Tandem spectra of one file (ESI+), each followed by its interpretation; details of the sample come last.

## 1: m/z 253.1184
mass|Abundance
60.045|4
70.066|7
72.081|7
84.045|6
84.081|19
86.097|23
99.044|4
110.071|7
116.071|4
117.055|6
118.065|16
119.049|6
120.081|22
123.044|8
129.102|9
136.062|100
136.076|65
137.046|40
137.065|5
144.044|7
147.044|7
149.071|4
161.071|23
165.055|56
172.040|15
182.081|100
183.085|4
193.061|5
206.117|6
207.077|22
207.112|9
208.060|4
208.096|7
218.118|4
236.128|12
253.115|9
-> The ion is C12H17N2O4+. Confidence 0.97. tR 27 s.
Peak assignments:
- m/z 60.045 C2H6NO+ loss of C10H11NO3
- m/z 70.066 C4H8N+ loss of C8H9NO4
- m/z 72.081 C4H10N+ loss of C8H7NO4
- m/z 84.045 C4H6NO+ loss of C8H11NO3
- m/z 84.081 C5H10N+ loss of C7H7NO4
- m/z 86.097 C5H12N+ loss of C7H5NO4
- m/z 99.044 C5H7O2+ loss of C7H10N2O2
- m/z 117.055 C5H9O3+ loss of C7H8N2O
- m/z 118.065 C8H8N+ loss of C4H9NO4
- m/z 119.049 C8H7O+ loss of C4H10N2O3
- m/z 120.081 C8H10N+ loss of C4H7NO4
- m/z 123.044 C7H7O2+ loss of C5H10N2O2
- m/z 129.102 C6H13N2O+ loss of C6H4O3
- m/z 136.076 C8H10NO+ loss of C4H7NO3
- m/z 144.044 C9H6NO+ loss of C3H11NO3
- m/z 147.044 C9H7O2+ loss of C3H10N2O2
- m/z 161.071 C9H9N2O+ loss of C3H8O3
- m/z 165.055 C9H9O3+ loss of C3H8N2O
- m/z 172.040 C10H6NO2+ loss of C2H11NO2
- m/z 182.081 C9H12NO3+ loss of C3H5NO
- m/z 193.061 C9H9N2O3+ loss of C3H8O
- m/z 207.077 C10H11N2O3+ loss of C2H6O
- m/z 208.096 C11H14NO3+ loss of CH3NO

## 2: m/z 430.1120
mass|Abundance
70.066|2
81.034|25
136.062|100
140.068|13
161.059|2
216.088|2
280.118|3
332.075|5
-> Ion formula probably C15H21N5O8P+. Confidence 0.72. tR 28 s.
Peak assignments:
- m/z 81.034 C5H5O+
- m/z 136.062 C5H6N5+
- m/z 332.075 C10H15N5O6P+ loss of C5H6O2
Candidates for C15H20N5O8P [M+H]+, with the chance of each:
- CC(=O)CCC(=O)Nc1ncnc2c1ncn2C1CC(O)C(COP(=O)(O)O)O1 (in silico): 0.14
- something else: 0.86

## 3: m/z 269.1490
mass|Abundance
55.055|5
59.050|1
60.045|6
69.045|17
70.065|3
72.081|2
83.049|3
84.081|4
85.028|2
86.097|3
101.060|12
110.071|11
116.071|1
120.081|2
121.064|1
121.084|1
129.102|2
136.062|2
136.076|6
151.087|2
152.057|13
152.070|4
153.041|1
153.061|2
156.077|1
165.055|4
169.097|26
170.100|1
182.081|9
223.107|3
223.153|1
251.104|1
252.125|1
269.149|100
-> Ion formula probably C13H21N2O4+. The call may need more than this one scan. Confidence 0.74. tR 28 s.
Peak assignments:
- m/z 55.055 C4H7+
- m/z 60.045 C2H6NO+
- m/z 69.045 C3H5N2+
- m/z 70.065 C4H8N+ loss of C9H13NO4
- m/z 72.081 C4H10N+ loss of C9H11NO4
- m/z 83.049 C5H7O+ loss of C8H14N2O3
- m/z 84.081 C5H10N+ loss of C8H11NO4
- m/z 85.028 C4H5O2+ loss of C9H16N2O2
- m/z 86.097 C5H12N+ loss of C8H9NO4
- m/z 101.060 C5H9O2+ loss of C8H12N2O2
- m/z 116.071 C5H10NO2+ loss of C8H11NO2
- m/z 120.081 C8H10N+ loss of C5H11NO4
- m/z 129.102 C6H13N2O+ loss of C7H8O3
- m/z 136.076 C8H10NO+ loss of C5H11NO3
- m/z 151.087 C8H11N2O+ loss of C5H10O3
- m/z 152.070 C8H10NO2+ loss of C5H11NO2
- m/z 165.055 C9H9O3+ loss of C4H12N2O
- m/z 169.097 C8H13N2O2+ loss of C5H8O2
- m/z 182.081 C9H12NO3+ loss of C4H9NO
- m/z 223.107 C11H15N2O3+ loss of C2H6O
- m/z 269.149 C13H21N2O4+ (precursor)

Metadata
Organism: Rattus norvegicus
Instrument: maXis
Preparation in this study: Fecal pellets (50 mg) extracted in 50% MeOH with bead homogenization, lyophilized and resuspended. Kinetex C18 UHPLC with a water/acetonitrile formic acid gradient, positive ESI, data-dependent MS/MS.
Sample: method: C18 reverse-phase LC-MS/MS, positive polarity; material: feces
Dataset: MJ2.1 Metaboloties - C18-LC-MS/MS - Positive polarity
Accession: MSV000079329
